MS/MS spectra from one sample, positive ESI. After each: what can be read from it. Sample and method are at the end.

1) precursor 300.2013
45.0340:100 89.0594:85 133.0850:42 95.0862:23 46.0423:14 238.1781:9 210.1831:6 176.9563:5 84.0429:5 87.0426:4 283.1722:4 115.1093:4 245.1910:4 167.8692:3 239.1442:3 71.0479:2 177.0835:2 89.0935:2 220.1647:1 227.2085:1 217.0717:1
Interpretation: Fragments: 89.0594 C4H9O2+, 45.0340 C2H5O+. Likely Hexaethylene glycol, OCCOCCOCCOCCOCCOCCO (C12H26O7, [M+NH4]+). Estimated probability 0.88.
Ranked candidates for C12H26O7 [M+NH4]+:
Hexaethylene glycol, OCCOCCOCCOCCOCCOCCO: 0.88
not listed: 0.12

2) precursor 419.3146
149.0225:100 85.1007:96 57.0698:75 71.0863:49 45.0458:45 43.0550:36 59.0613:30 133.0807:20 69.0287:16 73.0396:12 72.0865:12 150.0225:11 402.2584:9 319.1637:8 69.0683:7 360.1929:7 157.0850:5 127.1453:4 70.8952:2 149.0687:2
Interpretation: Ion formula probably C26H43O4+. This spectrum alone may not be enough to confirm it. Estimated probability 0.76.

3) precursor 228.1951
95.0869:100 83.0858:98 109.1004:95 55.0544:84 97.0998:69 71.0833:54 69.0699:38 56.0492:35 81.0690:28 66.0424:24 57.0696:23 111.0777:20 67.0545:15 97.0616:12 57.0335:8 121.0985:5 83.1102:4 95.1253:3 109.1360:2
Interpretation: Ion formula C13H26NO2+; adduct and structure open. Estimated probability 1.00.

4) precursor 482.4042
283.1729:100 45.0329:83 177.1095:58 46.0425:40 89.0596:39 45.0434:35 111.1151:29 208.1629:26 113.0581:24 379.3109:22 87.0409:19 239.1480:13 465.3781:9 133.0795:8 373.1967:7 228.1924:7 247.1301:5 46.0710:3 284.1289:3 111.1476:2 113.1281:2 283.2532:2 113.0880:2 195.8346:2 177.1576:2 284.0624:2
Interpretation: Low-mass fragments fit 89.0596 C4H9O2+, 45.0329 C2H5O+.

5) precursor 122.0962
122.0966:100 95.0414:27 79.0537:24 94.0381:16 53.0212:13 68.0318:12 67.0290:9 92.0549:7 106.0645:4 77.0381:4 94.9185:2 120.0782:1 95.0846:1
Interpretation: Fragment formulas: 106.0645 C7H8N+, 79.0537 C6H7+. C8H12N+; most likely C8H11N as [M+H]+. No structure assigned.

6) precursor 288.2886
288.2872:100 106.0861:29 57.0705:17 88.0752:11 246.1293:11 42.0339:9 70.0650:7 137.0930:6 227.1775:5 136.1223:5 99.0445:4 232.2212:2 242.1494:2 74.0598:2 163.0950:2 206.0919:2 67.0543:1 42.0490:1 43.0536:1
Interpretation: Assigned ions: 106.0861 C4H12NO2+, 57.0705 C4H9+. Ion formula C17H38NO2+; adduct and structure open. Estimated probability 0.95.
Ranked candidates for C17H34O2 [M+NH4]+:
Methyl hexadecanoate, CCCCCCCCCCCCCCCC(=O)OC: 0.30
FA 17:0, CCCCCCCCCCCCCCCCC(=O)O: 0.08
not listed: 0.62

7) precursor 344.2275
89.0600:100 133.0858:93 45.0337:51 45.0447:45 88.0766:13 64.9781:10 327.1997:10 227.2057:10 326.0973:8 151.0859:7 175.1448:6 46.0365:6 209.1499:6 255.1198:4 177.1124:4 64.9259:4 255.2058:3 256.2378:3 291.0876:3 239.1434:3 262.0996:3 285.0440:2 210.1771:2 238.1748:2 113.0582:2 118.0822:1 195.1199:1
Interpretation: Likely heptaethylene glycol, OCCOCCOCCOCCOCCOCCOCCO (C14H30O8, [M+NH4]+). Likely class: Organooxygen compounds. This scan alone may not settle the call. Estimated probability 0.84.
Ranked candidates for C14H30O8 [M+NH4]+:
heptaethylene glycol, OCCOCCOCCOCCOCCOCCOCCO: 0.84
not listed: 0.16

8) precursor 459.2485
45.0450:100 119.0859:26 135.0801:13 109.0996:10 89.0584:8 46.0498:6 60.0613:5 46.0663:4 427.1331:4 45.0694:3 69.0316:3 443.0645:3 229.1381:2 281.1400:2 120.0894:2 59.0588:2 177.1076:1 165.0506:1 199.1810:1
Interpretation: Low-mass fragments fit 119.0859 C9H11+, 89.0584 C4H9O2+.

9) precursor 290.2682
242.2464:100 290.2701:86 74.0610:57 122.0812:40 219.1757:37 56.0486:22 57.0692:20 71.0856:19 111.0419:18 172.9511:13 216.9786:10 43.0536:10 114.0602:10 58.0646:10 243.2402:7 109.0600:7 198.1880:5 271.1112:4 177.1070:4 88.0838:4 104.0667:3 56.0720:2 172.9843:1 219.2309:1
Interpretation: Fragments: 242.2464 C15H32NO+, 74.0610 C3H8NO+. [M+H]+ of C16H35NO3; a weak lead is N,N-bis(2-hydroxyethyl)dodecan-1-amine oxide, CCCCCCCCCCCC[N+]([O-])(CCO)CCO or something close to it. Likely class: Organonitrogen compounds. Estimated probability 0.62.
Ranked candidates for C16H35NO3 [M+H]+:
N,N-bis(2-hydroxyethyl)dodecan-1-amine oxide, CCCCCCCCCCCC[N+]([O-])(CCO)CCO: 0.62
not listed: 0.38

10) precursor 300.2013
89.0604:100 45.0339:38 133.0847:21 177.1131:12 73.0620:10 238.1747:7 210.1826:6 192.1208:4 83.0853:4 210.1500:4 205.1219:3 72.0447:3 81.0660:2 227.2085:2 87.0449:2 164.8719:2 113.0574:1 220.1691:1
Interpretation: Main product ions: 133.0847 C6H13O3+, 89.0604 C4H9O2+, 45.0339 C2H5O+. Likely Hexaethylene glycol, OCCOCCOCCOCCOCCOCCO (C12H26O7, [M+NH4]+). Estimated probability 0.88.
Ranked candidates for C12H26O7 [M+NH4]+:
Hexaethylene glycol, OCCOCCOCCOCCOCCOCCO: 0.88
not listed: 0.12

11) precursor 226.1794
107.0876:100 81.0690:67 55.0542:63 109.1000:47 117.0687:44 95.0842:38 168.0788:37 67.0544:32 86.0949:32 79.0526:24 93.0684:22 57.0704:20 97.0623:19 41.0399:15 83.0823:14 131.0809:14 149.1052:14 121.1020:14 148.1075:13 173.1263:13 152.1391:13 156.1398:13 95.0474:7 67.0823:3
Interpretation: Assigned ions: 117.0687 C9H9+, 109.1000 C8H13+, 81.0690 C6H9+, 55.0542 C4H7+. Ion formula probably C13H24NO2+.

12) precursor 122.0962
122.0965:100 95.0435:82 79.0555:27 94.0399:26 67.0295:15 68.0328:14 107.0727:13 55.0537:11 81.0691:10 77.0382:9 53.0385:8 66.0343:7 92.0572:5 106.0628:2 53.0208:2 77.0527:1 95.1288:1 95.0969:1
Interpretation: C8H12N+; most likely C8H11N as [M+H]+. No structure assigned.

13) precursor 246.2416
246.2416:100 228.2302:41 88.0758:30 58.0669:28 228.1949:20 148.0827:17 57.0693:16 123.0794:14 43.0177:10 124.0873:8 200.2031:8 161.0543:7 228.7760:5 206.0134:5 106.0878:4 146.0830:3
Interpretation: Fragment formulas: 228.2302 C14H30NO+, 88.0758 C4H10NO+, 57.0693 C4H9+, 43.0177 C2H3O+. Ion formula C14H32NO2+; adduct and structure open.

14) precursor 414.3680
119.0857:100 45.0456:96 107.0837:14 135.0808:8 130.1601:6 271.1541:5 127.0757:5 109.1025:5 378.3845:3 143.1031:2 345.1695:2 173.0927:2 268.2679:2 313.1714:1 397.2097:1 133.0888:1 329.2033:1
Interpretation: Candidate ion formulas, none certain: C23H48N3O3+ 0.48. Low-mass fragments fit 135.0808 C9H11O+, 127.0757 C7H11O2+, 119.0857 C9H11+.

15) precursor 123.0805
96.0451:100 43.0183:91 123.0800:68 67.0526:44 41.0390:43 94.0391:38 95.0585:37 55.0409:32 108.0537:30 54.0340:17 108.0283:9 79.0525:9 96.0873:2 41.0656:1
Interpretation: C8H11O+; most likely C8H10O as [M+H]+. No structure assigned. Much of the strong signal is not assigned to this ion.

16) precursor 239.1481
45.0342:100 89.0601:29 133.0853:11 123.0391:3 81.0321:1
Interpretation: [M+H]+ of C10H22O6; best candidate, uncertain: pentaethylene glycol, OCCOCCOCCOCCOCCO. Likely class: Organooxygen compounds. Estimated probability 0.66.
Ranked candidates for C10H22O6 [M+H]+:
pentaethylene glycol, OCCOCCOCCOCCOCCO: 0.66
not listed: 0.34

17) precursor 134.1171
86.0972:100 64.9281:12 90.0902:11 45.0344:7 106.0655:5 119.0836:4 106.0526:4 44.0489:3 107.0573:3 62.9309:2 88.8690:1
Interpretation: Fragments: 90.0902 C4H12NO+, 86.0972 C5H12N+, 45.0344 C2H5O+. C6H16NO2+; most likely C6H15NO2 as [M+H]+. No structure assigned. Estimated probability 0.90.

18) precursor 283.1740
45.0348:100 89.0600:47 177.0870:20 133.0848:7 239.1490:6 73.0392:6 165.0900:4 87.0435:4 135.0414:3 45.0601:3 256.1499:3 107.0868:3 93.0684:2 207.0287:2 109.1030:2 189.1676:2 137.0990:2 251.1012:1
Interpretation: Ion formula probably C12H27O7+. Another ion of the same compound would help confirm this.

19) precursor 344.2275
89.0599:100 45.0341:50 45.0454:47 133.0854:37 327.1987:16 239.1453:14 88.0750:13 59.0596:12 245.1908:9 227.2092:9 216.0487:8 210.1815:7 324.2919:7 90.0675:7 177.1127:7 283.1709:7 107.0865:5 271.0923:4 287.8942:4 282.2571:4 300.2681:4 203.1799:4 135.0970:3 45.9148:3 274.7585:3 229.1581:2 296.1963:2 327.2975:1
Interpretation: [M+NH4]+ of C14H30O8; best candidate, uncertain: heptaethylene glycol, OCCOCCOCCOCCOCCOCCOCCO. This spectrum alone may not be enough to confirm it. Estimated probability 0.57.
Ranked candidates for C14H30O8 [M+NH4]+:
heptaethylene glycol, OCCOCCOCCOCCOCCOCCOCCO: 0.57
not listed: 0.43

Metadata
Species: Homo sapiens
Mass spectrometer: 6545 Q-TOF LC/MS
Dataset: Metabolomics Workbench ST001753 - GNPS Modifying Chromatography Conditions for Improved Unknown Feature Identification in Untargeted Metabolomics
